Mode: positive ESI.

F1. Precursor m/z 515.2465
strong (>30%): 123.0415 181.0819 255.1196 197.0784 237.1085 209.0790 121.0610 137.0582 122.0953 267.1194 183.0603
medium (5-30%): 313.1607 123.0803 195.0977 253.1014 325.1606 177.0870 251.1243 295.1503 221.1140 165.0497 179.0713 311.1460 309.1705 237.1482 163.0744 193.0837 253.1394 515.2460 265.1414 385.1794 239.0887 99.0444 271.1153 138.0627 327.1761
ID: Tentative composition C23H40NaO11+. This scan alone may not settle the call. Observed at 7.4 min.

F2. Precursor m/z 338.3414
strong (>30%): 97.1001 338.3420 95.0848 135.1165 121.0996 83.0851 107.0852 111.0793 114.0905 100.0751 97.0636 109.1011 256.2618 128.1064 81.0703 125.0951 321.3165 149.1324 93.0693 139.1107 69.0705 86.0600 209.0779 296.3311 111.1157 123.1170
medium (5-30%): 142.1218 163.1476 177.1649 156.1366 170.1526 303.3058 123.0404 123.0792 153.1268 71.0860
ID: Mass differences fit C2H2O to 296.3311. Likely formula C22H43NO ([M+H]+, ion C22H44NO+). Observed at 6.9 min.

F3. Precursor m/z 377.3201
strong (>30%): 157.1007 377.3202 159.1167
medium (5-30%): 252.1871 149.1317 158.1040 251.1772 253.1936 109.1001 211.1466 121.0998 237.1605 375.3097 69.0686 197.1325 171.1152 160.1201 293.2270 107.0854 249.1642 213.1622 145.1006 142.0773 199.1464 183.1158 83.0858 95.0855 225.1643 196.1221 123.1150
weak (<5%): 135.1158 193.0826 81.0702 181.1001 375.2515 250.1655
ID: Tentative composition C28H41+. Observed at 6.6 min.

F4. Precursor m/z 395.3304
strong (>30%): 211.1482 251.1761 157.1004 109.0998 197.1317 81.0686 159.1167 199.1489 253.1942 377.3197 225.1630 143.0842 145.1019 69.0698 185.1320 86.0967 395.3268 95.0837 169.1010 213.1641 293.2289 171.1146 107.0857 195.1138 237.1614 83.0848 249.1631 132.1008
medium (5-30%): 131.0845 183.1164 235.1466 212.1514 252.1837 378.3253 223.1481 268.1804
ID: Mass differences fit H2O to 377.3197. By mass alone: 159.1167 C12H15+, 157.1004 C12H13+, 143.0842 C11H11+. Formula: undetermined. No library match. Observed at 6.6 min.

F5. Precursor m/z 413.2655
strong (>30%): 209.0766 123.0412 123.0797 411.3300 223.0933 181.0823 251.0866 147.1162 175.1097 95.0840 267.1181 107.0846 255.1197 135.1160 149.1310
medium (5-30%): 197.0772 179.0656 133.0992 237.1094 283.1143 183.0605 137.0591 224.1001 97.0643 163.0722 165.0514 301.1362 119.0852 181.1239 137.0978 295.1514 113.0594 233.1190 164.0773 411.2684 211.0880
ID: Tentative composition C24H38NaO4+. Observed at 6.8 min.
Possible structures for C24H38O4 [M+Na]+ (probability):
- Apocholic acid, CC(CCC(=O)O)C1CCC2=C3CCC4CC(O)CCC4(C)C3CC(O)C21C (0.11)
- something else (0.89)

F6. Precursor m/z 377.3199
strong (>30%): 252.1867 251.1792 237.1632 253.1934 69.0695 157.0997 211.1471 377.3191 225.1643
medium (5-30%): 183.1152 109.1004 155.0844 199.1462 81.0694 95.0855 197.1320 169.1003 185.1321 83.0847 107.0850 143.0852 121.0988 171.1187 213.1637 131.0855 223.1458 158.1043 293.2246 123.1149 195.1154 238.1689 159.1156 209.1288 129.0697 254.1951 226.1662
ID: Tentative composition C28H41+. Observed at 7.3 min.
Possible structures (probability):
- CC(C)C(C)C=CC(C)C1CC=C2C3=C(CCC21C)C1(C)CCC(O)CC1=CC3 as [M+H-H2O]+ (0.08)
- CC(C)C(C)C=CC(C)C1CCC2C3=CC=C4C=CCCC4(C)C3=CCC21C as [M+H]+ (0.07)
- something else (0.85)

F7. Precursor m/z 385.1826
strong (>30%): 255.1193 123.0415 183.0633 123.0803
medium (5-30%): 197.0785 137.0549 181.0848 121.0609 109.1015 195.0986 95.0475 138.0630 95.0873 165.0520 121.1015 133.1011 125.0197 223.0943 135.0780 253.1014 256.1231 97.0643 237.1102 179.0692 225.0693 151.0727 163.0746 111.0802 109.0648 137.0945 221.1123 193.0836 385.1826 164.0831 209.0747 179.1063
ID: By mass alone: 133.1011 C10H13+, 121.1015 C9H13+, 109.1015 C8H13+. Formula: undetermined. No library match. Observed at 6.8 min.

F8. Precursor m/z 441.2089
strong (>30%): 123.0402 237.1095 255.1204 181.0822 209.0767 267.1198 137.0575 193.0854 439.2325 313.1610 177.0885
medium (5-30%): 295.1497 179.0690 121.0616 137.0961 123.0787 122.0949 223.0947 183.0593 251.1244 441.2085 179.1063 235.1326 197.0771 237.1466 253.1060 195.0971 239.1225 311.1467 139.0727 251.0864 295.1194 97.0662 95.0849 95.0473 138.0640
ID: Mass differences fit C6H10O4 to 295.1497. Likely formula C20H34O9 ([M+Na]+, ion C20H34NaO9+). This scan alone may not settle the call. Observed at 7.1 min.

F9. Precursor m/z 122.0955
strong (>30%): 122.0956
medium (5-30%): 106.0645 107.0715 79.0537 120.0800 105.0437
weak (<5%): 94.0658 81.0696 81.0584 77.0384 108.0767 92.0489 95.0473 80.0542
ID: Mass differences fit C2H7N to 77.0384. Likely formula C8H11N ([M+H]+, ion C8H12N+). Observed at 7.1 min.

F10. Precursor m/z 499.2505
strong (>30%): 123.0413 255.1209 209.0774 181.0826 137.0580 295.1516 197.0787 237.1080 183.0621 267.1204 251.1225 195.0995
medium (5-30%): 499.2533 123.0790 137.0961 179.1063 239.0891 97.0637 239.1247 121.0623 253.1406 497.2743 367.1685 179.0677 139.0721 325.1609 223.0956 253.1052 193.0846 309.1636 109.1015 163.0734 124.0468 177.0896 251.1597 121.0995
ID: By mass alone: 137.0961 C9H13O+, 109.1015 C8H13+. Formula: undetermined. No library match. Observed at 6.7 min.

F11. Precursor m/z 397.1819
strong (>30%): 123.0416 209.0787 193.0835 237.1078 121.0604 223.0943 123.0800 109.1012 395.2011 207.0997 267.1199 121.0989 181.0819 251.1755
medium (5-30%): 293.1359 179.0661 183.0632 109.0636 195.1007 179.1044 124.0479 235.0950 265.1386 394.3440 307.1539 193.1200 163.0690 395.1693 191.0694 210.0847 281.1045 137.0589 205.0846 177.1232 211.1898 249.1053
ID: Mass differences fit C5H8O4 to 265.1386. By mass alone: 109.1012 C8H13+. Formula: undetermined. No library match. Observed at 7.0 min.

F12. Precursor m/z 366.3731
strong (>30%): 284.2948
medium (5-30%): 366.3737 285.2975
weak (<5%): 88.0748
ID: [M+H]+ of C24H47NO; probably N-cyclohexyloctadecanamide, CCCCCCCCCCCCCCCCCC(=O)NC1CCCCC1 or a near isomer. Class: Fatty Acyls. Observed at 7.1 min.
Possible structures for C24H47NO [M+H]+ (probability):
- N-cyclohexyloctadecanamide, CCCCCCCCCCCCCCCCCC(=O)NC1CCCCC1 (0.78)
- something else (0.22)

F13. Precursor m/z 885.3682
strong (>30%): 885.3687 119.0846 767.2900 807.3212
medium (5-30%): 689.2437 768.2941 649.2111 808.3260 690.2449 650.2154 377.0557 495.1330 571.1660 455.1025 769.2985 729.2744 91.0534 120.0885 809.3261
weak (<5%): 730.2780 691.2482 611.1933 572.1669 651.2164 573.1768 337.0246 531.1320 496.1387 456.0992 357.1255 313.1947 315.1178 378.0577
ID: Mass differences fit C6H6 to 807.3212. By mass alone: 119.0846 C9H11+, 91.0534 C7H7+. Formula: undetermined. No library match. Observed at 6.6 min.

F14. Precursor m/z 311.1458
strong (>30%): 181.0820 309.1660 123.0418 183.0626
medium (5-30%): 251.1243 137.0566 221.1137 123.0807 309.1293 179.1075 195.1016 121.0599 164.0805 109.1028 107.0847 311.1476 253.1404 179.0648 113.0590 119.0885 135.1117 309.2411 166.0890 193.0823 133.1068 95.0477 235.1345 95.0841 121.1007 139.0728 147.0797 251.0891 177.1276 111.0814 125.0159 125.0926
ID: Mass differences fit C2H4O2 to 251.1243. Likely formula C14H24O6 ([M+Na]+, ion C14H24NaO6+). This scan alone may not settle the call. Observed at 7.0 min.

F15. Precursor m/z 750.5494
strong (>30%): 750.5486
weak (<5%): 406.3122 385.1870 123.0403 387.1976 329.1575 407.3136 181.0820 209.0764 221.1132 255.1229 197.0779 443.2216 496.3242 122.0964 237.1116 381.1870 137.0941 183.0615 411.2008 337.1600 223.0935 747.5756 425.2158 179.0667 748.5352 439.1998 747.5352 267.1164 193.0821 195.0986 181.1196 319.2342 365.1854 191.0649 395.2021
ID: Composition C41H77NNaO9+; not identified further. Another ion of the same compound would help confirm this. Observed at 7.2 min.

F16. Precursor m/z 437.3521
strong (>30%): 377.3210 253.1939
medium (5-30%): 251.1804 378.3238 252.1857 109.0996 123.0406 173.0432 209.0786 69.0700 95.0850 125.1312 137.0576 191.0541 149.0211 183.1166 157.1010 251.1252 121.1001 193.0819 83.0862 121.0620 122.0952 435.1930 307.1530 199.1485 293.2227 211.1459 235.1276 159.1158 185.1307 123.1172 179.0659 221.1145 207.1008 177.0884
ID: Tentative composition C29H45N2O+. Observed at 6.8 min.

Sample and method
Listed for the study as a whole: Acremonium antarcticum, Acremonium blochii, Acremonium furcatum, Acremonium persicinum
MS platform: impact HD
Preparation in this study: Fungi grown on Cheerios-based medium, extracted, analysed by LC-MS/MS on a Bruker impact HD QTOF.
This injection: method: LC-MS/MS, Bruker impact HD; medium: Cheerios-based medium
Data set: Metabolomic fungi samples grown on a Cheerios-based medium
